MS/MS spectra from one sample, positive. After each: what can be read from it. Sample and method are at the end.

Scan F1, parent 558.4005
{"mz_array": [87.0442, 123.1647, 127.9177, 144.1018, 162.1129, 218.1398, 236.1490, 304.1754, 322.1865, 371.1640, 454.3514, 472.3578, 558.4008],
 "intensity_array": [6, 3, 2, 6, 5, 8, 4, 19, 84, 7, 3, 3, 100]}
Tentative formulas, best first: C30H56NO8+ (79% of fragment height). Assuming C30H56NO8+: fragments: 322.1865 C14H28NO7+, 304.1754 C14H26NO6+, 236.1490 C10H22NO5+, 218.1398 C10H20NO4+, 162.1129 C7H16NO3+, 144.1018 C7H14NO2+, 87.0442 C4H7O2+. Retention 4.9 min.

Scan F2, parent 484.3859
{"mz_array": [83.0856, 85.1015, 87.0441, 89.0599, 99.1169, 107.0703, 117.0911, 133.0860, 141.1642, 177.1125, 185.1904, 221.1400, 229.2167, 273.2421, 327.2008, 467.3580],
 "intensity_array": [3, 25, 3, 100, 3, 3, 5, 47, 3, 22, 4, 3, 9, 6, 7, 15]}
Tentatively CCCCCCCCCCOCCOCCOCCOCCOCCOCCOCCO or a related isomer (C24H50O8, [M+NH4]+). Likely class: Organooxygen compounds. Retention 5.0 min.
Peak assignments: 85.1015: C6H13+; 89.0599: C4H9O2+; 117.0911: C6H13O2+; 133.0860: C6H13O3+; 177.1125: C8H17O4+; 185.1904: C12H25O+; 229.2167: C14H29O2+; 327.2008: C14H31O8+; 467.3580: C24H51O8+ loss of NH3
Candidates for C24H50O8 [M+NH4]+, with the chance of each: 66% CCCCCCCCCCOCCOCCOCCOCCOCCOCCOCCO; 34% none of these

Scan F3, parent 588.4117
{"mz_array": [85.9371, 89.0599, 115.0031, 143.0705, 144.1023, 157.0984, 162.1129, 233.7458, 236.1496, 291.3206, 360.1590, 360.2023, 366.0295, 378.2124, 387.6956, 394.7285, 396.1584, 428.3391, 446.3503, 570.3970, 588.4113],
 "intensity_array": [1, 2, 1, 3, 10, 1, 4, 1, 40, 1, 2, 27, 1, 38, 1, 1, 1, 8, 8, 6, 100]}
Tentative formulas, best first: C31H58NO9+ (65% of fragment height). Assuming C31H58NO9+: main product ions: 428.3391 C24H46NO5+, 378.2124 C17H32NO8+, 360.2023 C17H30NO7+, 236.1496 C10H22NO5+, 162.1129 C7H16NO3+, 143.0705 C7H11O3+. Retention 5.0 min.

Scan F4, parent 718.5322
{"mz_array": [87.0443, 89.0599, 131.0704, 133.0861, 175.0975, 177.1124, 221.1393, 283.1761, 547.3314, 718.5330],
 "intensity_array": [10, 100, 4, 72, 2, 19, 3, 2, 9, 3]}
Tentatively CCCCCCCCCCCOCCOCCOCCOCCOCCOCCOCCOCCOCCOCCOCCOCCO or a related isomer (C35H72O13, [M+NH4]+). Retention 5.1 min.
Peak assignments: 87.0443: C4H7O2+; 89.0599: C4H9O2+; 133.0861: C6H13O3+; 177.1124: C8H17O4+; 547.3314: C24H51O13+; 718.5330: precursor
Candidates for C35H72O13 [M+NH4]+, with the chance of each: 69% CCCCCCCCCCCOCCOCCOCCOCCOCCOCCOCCOCCOCCOCCOCCOCCO; 31% none of these

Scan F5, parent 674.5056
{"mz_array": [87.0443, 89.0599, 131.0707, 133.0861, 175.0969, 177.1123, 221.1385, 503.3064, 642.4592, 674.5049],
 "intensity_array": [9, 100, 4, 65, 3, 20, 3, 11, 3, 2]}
Tentatively CCCCCCCCCCCOCCOCCOCCOCCOCCOCCOCCOCCOCCOCCOCCO or a related isomer (C33H68O12, [M+NH4]+). Likely class: Organooxygen compounds. Retention 5.1 min.
Peak assignments: 87.0443: C4H7O2+; 89.0599: C4H9O2+; 131.0707: C6H11O3+; 133.0861: C6H13O3+; 177.1123: C8H17O4+; 503.3064: C22H47O12+; 674.5049: precursor
Candidates for C33H68O12 [M+NH4]+, with the chance of each: 59% CCCCCCCCCCCOCCOCCOCCOCCOCCOCCOCCOCCOCCOCCOCCO; 41% none of these

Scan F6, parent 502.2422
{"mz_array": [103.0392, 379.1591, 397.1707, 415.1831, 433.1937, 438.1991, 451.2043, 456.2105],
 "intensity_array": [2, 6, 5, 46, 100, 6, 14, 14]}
Tentative formulas, best first: C20H41NO11P+ (94% of fragment height). Retention 5.2 min.

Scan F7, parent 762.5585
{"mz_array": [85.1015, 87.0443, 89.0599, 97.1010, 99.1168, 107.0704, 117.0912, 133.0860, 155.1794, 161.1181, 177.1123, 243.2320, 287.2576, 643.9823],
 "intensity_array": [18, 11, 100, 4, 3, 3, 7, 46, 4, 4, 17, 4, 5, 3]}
Tentative composition C37H80NO14+. Likely class: Organooxygen compounds. Retention 5.2 min.
Peak assignments: 85.1015: C6H13+; 87.0443: C4H7O2+; 89.0599: C4H9O2+; 97.1010: C7H13+; 117.0912: C6H13O2+; 133.0860: C6H13O3+; 155.1794: C11H23+; 177.1123: C8H17O4+; 287.2576: C17H35O3+
Candidates for C37H76O14 [M+NH4]+, with the chance of each: 12% CCCCCCCCCCOCC(C)OCCOCCOCCOCCOCCOCCOCCOCCOCCOCCOCCOCCO (in silico); 3% CCCCCCCCCCCOCCOCCOCCOCCOCCOCCOCCOCCOCCOCCOCCOCCOCCO; 85% none of these

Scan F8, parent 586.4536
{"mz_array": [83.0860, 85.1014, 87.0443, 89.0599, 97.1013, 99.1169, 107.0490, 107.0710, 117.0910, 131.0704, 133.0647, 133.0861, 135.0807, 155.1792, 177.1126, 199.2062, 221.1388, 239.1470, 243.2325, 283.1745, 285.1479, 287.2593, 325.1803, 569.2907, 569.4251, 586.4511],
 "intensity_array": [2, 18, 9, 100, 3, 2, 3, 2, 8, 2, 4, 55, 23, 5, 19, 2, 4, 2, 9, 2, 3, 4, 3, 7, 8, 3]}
Tentatively CCCCCCCCCCCOCCOCCOCCOCCOCCOCCOCCOCCOCCO or a related isomer (C29H60O10, [M+NH4]+). Likely class: Organooxygen compounds. Retention 5.3 min.
Peak assignments: 85.1014: C6H13+; 87.0443: C4H7O2+; 89.0599: C4H9O2+; 117.0910: C6H13O2+; 133.0861: C6H13O3+; 135.0807: C9H11O+; 155.1792: C11H23+; 177.1126: C8H17O4+; 243.2325: C15H31O2+; 287.2593: C17H35O3+; 569.4251: C29H61O10+ loss of NH3; 586.4511: precursor
Candidates for C29H60O10 [M+NH4]+, with the chance of each: 69% CCCCCCCCCCCOCCOCCOCCOCCOCCOCCOCCOCCOCCO; 31% none of these

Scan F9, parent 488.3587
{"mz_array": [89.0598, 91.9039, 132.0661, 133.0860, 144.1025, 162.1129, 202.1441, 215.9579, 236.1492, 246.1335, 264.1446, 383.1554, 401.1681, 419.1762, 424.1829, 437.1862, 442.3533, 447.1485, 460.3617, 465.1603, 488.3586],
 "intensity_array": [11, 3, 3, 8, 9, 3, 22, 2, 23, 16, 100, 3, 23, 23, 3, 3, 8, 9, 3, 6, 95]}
Tentative composition C26H50NO7+. Retention 5.3 min.
Peak assignments: 144.1025: C7H14NO2+; 202.1441: C10H20NO3+; 236.1492: C10H22NO5+; 246.1335: C11H20NO5+; 264.1446: C11H22NO6+; 442.3533: C25H48NO5+ loss of CH2O2; 488.3586: precursor

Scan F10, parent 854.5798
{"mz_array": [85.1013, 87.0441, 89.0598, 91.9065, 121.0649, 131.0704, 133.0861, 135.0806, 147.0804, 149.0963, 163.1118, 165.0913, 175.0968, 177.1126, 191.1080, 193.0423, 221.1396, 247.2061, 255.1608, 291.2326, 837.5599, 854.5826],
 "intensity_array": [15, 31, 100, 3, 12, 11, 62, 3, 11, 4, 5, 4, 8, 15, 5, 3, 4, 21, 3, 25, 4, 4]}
Tentatively CCCCCCCCCc1ccc(OCCOCCOCCOCCOCCOCCOCCOCCOCCOCCOCCOCCOCCOCCO)cc1 or a related isomer (C43H80O15, [M+NH4]+). Retention 5.3 min.
Peak assignments: 85.1013: C6H13+; 87.0441: C4H7O2+; 89.0598: C4H9O2+; 121.0649: C8H9O+; 131.0704: C6H11O3+; 133.0861: C6H13O3+; 147.0804: C10H11O+; 149.0963: C10H13O+; 163.1118: C11H15O+; 165.0913: C10H13O2+; 175.0968: C8H15O4+; 177.1126: C8H17O4+; 247.2061: C17H27O+; 291.2326: C19H31O2+; 854.5826: precursor
Candidates for C43H80O15 [M+NH4]+, with the chance of each: 33% CCCCCCCCCc1ccc(OCCOCCOCCOCCOCCOCCOCCOCCOCCOCCOCCOCCOCCOCCO)cc1; 6% CCC(C)CCC(CC)c1ccc(OCCOCCOCCOCCOCCOCCOCCOCCOCCOCCOCCOCCOCCOCCO)cc1; 4% CCCCCCC(C)(C)c1ccc(OCCOCCOCCOCCOCCOCCOCCOCCOCCOCCOCCOCCOCCOCCO)cc1; 57% none of these

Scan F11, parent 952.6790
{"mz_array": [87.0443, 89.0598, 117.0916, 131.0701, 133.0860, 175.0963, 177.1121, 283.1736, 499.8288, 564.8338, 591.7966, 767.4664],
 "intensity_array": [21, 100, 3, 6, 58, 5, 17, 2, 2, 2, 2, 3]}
Tentatively CCCCCCCCCCCCOCCOCCOCCOCCOCCOCCOCCOCCOCCOCCOCCOCCOCCOCCOCCOCCOCCO or a related isomer (C46H94O18, [M+NH4]+). Retention 5.3 min.
Peak assignments: 87.0443: C4H7O2+; 89.0598: C4H9O2+; 131.0701: C6H11O3+; 133.0860: C6H13O3+; 175.0963: C8H15O4+; 177.1121: C8H17O4+
Candidates for C46H94O18 [M+NH4]+, with the chance of each: 54% CCCCCCCCCCCCOCCOCCOCCOCCOCCOCCOCCOCCOCCOCCOCCOCCOCCOCCOCCOCCOCCO; 46% none of these

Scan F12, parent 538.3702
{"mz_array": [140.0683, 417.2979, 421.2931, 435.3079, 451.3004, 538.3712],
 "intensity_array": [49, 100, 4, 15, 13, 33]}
Tentatively LDGCC 18:1, CCCCCCCCC=CCCCCCCCC(=O)OCC(O)COC(OCC[N+](C)(C)C)C(=O)[O-] or a related isomer (C28H53NO7, [M+Na]+). This ion alone may not settle the call. Retention 5.4 min.
Peak assignments: 140.0683: C5H11NNaO2+; 417.2979: C24H42NaO4+; 435.3079: C24H44NaO5+; 538.3712: precursor

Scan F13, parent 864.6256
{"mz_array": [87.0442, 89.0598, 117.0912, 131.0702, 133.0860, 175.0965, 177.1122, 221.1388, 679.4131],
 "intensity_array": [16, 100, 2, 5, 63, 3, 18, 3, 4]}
Tentatively CCCCCCCCCCCCOCCOCCOCCOCCOCCOCCOCCOCCOCCOCCOCCOCCOCCOCCOCCO or a related isomer (C42H86O16, [M+NH4]+). Retention 5.4 min.
Peak assignments: 87.0442: C4H7O2+; 89.0598: C4H9O2+; 131.0702: C6H11O3+; 133.0860: C6H13O3+; 177.1122: C8H17O4+
Candidates for C42H86O16 [M+NH4]+, with the chance of each: 52% CCCCCCCCCCCCOCCOCCOCCOCCOCCOCCOCCOCCOCCOCCOCCOCCOCCOCCOCCO; 48% none of these

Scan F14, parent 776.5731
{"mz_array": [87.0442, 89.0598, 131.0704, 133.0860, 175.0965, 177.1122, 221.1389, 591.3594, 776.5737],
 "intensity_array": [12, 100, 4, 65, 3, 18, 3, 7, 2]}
Tentative composition C38H82NO14+. Likely class: Organooxygen compounds. Retention 5.4 min.
Peak assignments: 87.0442: C4H7O2+; 89.0598: C4H9O2+; 131.0704: C6H11O3+; 133.0860: C6H13O3+; 177.1122: C8H17O4+; 591.3594: C26H55O14+; 776.5737: precursor
Candidates for C38H78O14 [M+NH4]+, with the chance of each: 42% CCCCCCCCCCCCOCCOCCOCCOCCOCCOCCOCCOCCOCCOCCOCCOCCOCCO; 58% none of these

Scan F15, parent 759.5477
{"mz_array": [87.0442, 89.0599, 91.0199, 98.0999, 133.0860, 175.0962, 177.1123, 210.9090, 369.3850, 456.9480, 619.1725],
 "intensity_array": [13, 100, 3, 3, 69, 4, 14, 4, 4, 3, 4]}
Ion C38H79O14+, likely [M+H]+ of C38H78O14; structure open. Likely class: Organooxygen compounds. Retention 5.5 min.
Peak assignments: 87.0442: C4H7O2+; 89.0599: C4H9O2+; 133.0860: C6H13O3+; 175.0962: C8H15O4+; 177.1123: C8H17O4+
Candidates for C38H78O14 [M+H]+, with the chance of each: 49% CCCCCCCCCCCCOCCOCCOCCOCCOCCOCCOCCOCCOCCOCCOCCOCCOCCO; 51% none of these

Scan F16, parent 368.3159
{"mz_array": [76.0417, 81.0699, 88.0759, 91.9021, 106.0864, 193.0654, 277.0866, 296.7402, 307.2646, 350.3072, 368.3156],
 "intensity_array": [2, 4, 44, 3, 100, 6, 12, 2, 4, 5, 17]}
A weak lead: FA 18:2 amide of diethanolamine, C22H41NO3, [M+H]+. Retention 5.5 min.
Peak assignments: 88.0759: C4H10NO+; 106.0864: C4H12NO2+; 350.3072: C22H40NO2+ loss of H2O; 368.3156: precursor

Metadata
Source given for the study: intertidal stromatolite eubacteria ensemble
Instrument: Q Exactive
Preparation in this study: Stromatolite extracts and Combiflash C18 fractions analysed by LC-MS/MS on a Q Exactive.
Sample: setting: intertidal pool
Study: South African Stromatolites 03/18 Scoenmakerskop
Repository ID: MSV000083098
